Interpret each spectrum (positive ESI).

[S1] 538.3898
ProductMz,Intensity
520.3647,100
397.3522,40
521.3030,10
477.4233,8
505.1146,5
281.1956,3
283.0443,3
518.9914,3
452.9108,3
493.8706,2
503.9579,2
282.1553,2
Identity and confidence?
Ion formula C27H57NO7P+; adduct and structure open. This scan alone may not settle the call. Much of the strong signal is not assigned to this ion. tR 14.0 min.

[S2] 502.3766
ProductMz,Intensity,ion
133.0866,100,
165.0918,65,C10H13O2+
291.2338,64,
247.2072,47,C17H27O+
121.0654,43,C8H9O+
359.2076,42,C18H31O7+
209.1185,28,C12H17O3+
177.1127,25,
485.3506,14,C27H49O7+
271.1567,11,
147.0824,10,
264.2712,10,
224.9978,10,
149.0974,10,C10H13O+
330.0596,8,
478.0028,6,
166.9233,6,
238.1680,6,
Best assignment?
[M+NH4]+ of C27H48O7; a weak lead is CCCCCCCCCc1ccc(OCCOCCOCCOCCOCCOCCO)cc1 or something close to it. Class: Benzene and substituted derivatives. tR 14.0 min.
Candidates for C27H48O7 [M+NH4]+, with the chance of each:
- CCCCCCCCCc1ccc(OCCOCCOCCOCCOCCOCCO)cc1, p=37%
- CCCCCCC(C)(C)c1ccc(OCCOCCOCCOCCOCCOCCO)cc1, p=29%
- CCC(C)CCC(CC)c1ccc(OCCOCCOCCOCCOCCOCCO)cc1, p=4%
- none of these, p=30%

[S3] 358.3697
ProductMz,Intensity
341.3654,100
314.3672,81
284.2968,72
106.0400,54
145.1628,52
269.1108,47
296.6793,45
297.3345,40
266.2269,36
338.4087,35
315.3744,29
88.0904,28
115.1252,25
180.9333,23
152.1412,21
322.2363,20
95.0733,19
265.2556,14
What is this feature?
Ion formula C22H48NO2+; adduct and structure open. tR 13.6 min.

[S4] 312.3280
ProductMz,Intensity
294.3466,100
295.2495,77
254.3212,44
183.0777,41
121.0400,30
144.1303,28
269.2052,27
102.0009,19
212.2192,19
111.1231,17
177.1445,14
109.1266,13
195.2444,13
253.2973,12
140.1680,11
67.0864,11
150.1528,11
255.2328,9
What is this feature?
Ion formula probably C20H42NO+. This scan alone may not settle the call. Much of the strong signal is not assigned to this ion. tR 13.8 min.

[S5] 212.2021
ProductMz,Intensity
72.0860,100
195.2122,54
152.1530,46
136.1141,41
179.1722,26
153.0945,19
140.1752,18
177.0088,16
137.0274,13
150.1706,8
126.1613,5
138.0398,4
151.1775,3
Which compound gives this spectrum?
Ion formula probably C13H26NO+. This scan alone may not settle the call. Much of the strong signal is not assigned to this ion. tR 13.9 min.

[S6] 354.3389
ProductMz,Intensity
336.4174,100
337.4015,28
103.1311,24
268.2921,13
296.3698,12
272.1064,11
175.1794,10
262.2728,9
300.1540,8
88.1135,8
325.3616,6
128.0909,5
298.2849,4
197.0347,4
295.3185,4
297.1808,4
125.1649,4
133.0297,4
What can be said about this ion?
Ion formula probably C22H44NO2+. This scan alone may not settle the call. Much of the strong signal is not assigned to this ion. tR 13.9 min.

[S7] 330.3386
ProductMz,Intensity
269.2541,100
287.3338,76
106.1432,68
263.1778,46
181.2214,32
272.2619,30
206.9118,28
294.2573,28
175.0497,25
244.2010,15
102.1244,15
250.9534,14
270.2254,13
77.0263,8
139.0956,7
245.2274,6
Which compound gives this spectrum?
Ion formula probably C20H44NO2+. Much of the strong signal is not assigned to this ion. tR 13.8 min.

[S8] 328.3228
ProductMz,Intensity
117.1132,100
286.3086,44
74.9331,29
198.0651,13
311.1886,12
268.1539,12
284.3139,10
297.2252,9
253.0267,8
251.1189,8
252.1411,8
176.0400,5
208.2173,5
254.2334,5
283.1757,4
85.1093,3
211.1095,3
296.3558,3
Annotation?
Ion formula probably C20H42NO2+. Much of the strong signal is not assigned to this ion. tR 13.4 min.

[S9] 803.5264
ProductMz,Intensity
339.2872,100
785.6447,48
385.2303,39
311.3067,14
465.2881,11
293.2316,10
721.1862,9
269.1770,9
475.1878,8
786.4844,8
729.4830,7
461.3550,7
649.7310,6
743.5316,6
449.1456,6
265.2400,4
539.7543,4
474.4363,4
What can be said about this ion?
Ion formula probably C46H76O9P+. This scan alone may not settle the call. tR 14.0 min.

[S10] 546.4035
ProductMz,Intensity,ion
133.0866,100,
291.2332,60,C19H31O2+
247.2072,39,C17H27O+
165.0915,36,C10H13O2+
121.0650,26,C8H9O+
177.1132,22,
403.2356,17,C20H35O8+
209.1183,15,C12H17O3+
147.0809,8,C10H11O+
335.2605,6,
525.0622,6,
134.8447,5,
139.9688,5,
506.4052,4,
163.1125,4,C11H15O+
191.1082,4,C12H15O2+
175.0980,4,
220.0178,4,
What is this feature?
[M+NH4]+ of C29H52O8; a weak lead is CCCCCCCCCc1ccc(OCCOCCOCCOCCOCCOCCOCCO)cc1 or something close to it. tR 13.7 min.
Candidates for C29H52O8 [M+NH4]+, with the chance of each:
- CCCCCCCCCc1ccc(OCCOCCOCCOCCOCCOCCOCCO)cc1, p=21%
- CCCCCCC(C)(C)c1ccc(OCCOCCOCCOCCOCCOCCOCCO)cc1, p=17%
- none of these, p=62%

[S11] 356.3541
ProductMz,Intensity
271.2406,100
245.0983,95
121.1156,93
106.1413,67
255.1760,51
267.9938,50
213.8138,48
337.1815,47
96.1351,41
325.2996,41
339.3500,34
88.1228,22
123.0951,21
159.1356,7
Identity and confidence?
Ion formula C22H46NO2+; adduct and structure open. Much of the strong signal is not assigned to this ion. tR 13.9 min.

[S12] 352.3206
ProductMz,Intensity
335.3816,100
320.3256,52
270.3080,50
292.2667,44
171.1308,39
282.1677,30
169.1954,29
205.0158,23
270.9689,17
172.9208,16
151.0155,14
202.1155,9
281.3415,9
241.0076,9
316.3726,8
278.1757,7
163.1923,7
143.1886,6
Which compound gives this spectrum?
Ion formula probably C20H43NNaO2+. Another ion of the same compound would help confirm this. Much of the strong signal is not assigned to this ion. tR 13.8 min.

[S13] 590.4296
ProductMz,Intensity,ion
291.2332,100,C19H31O2+
133.0868,94,
247.2072,54,C17H27O+
165.0922,33,C10H13O2+
177.1132,26,
209.1175,24,C12H17O3+
121.0657,18,C8H9O+
147.0817,10,C10H11O+
577.6401,7,
185.1895,7,
97.0171,7,
476.6501,7,
519.4322,6,
287.6996,6,
394.7569,6,
321.9247,6,
149.9010,6,
239.0999,6,
Identity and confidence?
[M+NH4]+ of C31H56O9; a weak lead is CCCCCCCCCc1ccc(OCCOCCOCCOCCOCCOCCOCCOCCO)cc1 or something close to it. tR 14.0 min.
Candidates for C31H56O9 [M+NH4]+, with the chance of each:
- CCCCCCCCCc1ccc(OCCOCCOCCOCCOCCOCCOCCOCCO)cc1, p=34%
- CCC(C)CCC(CC)c1ccc(OCCOCCOCCOCCOCCOCCOCCOCCO)cc1, p=4%
- CCCCCCC(C)(C)c1ccc(OCCOCCOCCOCCOCCOCCOCCOCCO)cc1, p=4%
- CCCCC(CCCC)c1ccc(OCCOCCOCCOCCOCCOCCOCCOCCO)cc1, p=3%
- none of these, p=55%

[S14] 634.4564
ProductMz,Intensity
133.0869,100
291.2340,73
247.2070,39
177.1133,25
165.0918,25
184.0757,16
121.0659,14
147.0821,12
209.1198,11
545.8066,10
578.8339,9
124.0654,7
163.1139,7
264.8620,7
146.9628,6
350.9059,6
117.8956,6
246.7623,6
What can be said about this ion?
Low-mass fragments fit 133.0869 C6H13O3+, 121.0659 C8H9O+. Often a marker: 133.0869 (polyethylene glycol unit); isomers are possible. tR 13.7 min.

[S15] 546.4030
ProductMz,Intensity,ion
133.0866,100,
291.2335,61,C19H31O2+
165.0918,50,C10H13O2+
247.2072,42,C17H27O+
177.1131,29,
121.0655,25,C8H9O+
209.1182,22,C12H17O3+
403.2385,12,
147.0822,9,C10H11O+
149.0972,7,C10H13O+
368.0547,5,
229.0513,5,
128.9242,5,
408.3670,4,
148.1895,4,
460.7914,4,
135.0813,4,C9H11O+
161.2047,4,
Best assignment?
[M+NH4]+ of C29H52O8; a weak lead is CCCCCCCCCc1ccc(OCCOCCOCCOCCOCCOCCOCCO)cc1 or something close to it. tR 14.0 min.
Candidates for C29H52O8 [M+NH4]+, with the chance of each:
- CCCCCCCCCc1ccc(OCCOCCOCCOCCOCCOCCOCCO)cc1, p=21%
- CCCCCCC(C)(C)c1ccc(OCCOCCOCCOCCOCCOCCOCCO)cc1, p=17%
- none of these, p=62%

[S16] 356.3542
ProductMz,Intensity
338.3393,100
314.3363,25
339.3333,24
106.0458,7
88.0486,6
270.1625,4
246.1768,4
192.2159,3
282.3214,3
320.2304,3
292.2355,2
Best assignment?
Ion formula probably C22H46NO2+. tR 13.3 min.

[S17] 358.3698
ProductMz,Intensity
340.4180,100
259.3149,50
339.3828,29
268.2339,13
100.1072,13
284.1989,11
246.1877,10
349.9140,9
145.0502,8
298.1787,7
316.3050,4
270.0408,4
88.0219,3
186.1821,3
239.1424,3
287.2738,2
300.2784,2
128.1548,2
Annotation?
Ion formula probably C22H48NO2+. Much of the strong signal is not assigned to this ion. tR 14.1 min.

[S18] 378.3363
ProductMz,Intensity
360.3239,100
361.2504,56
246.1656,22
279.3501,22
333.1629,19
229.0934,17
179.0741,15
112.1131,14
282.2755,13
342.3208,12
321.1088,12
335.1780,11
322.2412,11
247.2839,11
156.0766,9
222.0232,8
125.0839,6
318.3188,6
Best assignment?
Ion formula C22H45NNaO2+; adduct and structure open. Another ion of the same compound would help confirm this. tR 14.0 min.

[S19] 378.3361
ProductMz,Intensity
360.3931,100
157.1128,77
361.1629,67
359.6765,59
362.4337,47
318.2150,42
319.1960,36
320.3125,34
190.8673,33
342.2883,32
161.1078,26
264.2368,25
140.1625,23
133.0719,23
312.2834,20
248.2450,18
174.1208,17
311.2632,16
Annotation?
Ion formula C22H45NNaO2+; adduct and structure open. Another ion of the same compound would help confirm this. Much of the strong signal is not assigned to this ion. tR 13.6 min.

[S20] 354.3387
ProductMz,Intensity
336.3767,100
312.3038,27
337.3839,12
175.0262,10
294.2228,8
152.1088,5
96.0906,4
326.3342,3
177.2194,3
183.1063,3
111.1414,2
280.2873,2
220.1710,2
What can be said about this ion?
Ion formula probably C22H44NO2+. This scan alone may not settle the call. Much of the strong signal is not assigned to this ion. tR 13.4 min.

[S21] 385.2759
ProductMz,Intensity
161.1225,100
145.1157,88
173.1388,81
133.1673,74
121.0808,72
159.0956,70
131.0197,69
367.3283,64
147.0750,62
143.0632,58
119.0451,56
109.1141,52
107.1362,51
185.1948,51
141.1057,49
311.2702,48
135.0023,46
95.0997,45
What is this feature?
Ion formula C25H37O3+; adduct and structure open. This scan alone may not settle the call. Much of the strong signal is not assigned to this ion. tR 13.8 min.

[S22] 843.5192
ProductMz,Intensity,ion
505.2350,100,C25H39NaO7P+
459.2508,29,C21H41NaO7P+
339.2911,26,C21H39O3+
385.2764,19,C25H37O3+
407.2570,15,
120.9668,12,
487.2250,10,C25H37NaO6P+
425.2686,6,
195.0033,5,C3H9NaO6P+
843.5081,3,
283.0215,3,
361.2720,3,
641.2292,2,
Identity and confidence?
Ion formula probably C46H77NaO10P+. tR 13.9 min.

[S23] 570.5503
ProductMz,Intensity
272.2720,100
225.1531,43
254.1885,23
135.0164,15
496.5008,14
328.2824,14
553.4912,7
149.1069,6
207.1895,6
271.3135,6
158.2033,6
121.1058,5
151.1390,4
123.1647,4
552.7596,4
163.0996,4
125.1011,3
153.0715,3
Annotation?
Candidate ion formulas, none certain: C35H72NO4+ (score 0.23, explains 37%). tR 14.4 min.

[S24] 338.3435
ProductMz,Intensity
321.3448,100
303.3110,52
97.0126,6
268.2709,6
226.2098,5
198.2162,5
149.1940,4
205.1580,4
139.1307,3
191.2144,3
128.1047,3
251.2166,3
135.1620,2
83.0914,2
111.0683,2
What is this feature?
Ion formula C22H44NO+; adduct and structure open. This scan alone may not settle the call. Much of the strong signal is not assigned to this ion. tR 13.4 min.

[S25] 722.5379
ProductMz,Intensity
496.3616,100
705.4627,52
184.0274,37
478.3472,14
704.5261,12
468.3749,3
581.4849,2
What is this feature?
Ion formula probably C38H77NO9P+. This scan alone may not settle the call. tR 13.7 min.

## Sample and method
Organism: Homo sapiens
Instrument: LTQ Orbitrap Velos
Study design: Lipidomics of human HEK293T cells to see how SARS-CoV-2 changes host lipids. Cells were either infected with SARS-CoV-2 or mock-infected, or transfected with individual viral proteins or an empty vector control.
Strain: HEK293T
Treatment: viral protein NSP2 plasmid
Material: cells
Time: 48 h
Project: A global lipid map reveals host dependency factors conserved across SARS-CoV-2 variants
